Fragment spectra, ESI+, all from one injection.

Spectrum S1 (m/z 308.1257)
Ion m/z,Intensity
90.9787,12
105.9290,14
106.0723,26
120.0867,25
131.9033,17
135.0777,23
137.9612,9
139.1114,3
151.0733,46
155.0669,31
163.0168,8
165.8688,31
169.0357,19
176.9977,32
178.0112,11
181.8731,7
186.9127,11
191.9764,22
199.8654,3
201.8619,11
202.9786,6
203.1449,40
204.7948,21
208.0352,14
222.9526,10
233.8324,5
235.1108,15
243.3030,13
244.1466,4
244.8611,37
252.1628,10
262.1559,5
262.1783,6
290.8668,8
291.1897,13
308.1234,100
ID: Composition C17H19NNaO3+; not identified further. Another ion of the same compound would help confirm this. Much of the strong signal is not assigned to this ion. It comes off at 10.0 min.

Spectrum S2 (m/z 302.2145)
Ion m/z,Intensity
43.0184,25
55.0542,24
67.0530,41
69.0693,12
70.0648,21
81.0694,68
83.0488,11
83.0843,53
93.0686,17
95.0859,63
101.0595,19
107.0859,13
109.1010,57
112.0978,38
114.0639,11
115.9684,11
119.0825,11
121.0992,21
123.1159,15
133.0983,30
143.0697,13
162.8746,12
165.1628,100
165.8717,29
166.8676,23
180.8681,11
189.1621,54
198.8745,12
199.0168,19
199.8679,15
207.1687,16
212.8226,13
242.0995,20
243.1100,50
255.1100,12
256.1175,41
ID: Tentative composition C16H32NO2S+. A better scan would help confirm this. It comes off at 9.9 min.

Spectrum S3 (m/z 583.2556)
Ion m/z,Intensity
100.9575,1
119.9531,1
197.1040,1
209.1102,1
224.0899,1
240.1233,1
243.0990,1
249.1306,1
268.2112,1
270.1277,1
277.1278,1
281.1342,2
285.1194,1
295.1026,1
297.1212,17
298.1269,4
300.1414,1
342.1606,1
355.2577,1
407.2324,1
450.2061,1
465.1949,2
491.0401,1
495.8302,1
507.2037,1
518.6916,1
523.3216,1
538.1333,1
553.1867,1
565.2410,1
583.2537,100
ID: Ion C33H35N4O6+, likely [M+H]+ of C33H34N4O6; structure open. (p = 0.73). It comes off at 10.0 min.
Fragment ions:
- m/z 583.2537 C33H35N4O6+ precursor
- m/z 565.2410 C33H33N4O5+
- m/z 450.2061 C30H28NO3+
- m/z 407.2324 C25H31N2O3+
- m/z 297.1212 C14H19NO6+•
- m/z 295.1026 C12H15N4O5+
- m/z 285.1194 C11H17N4O5+
- m/z 270.1277 C20H16N+
Chance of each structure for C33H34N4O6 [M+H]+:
- C=CC1=C(C)C(=O)NC1=Cc1[nH]c(Cc2[nH]c3c(c2CCC(=O)O)C(C)C2=C(C=C)C(=O)NC2=C3)c(CCC(=O)O)c1C (16%)
- COc1cn2c(c(Cc3c4n(cc(OC)c3=O)-c3c(ccnc3CC(C)C)C4O)c1=O)C(=O)c1ccnc(CC(C)C)c1-2 (in silico) (5%)
- not listed (79%)

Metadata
Sample origin: Homo sapiens
Instrument: 6545 Q-TOF LC/MS
Data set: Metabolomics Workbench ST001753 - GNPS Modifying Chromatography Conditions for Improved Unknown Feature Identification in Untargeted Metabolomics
Keywords: GNPS
Repository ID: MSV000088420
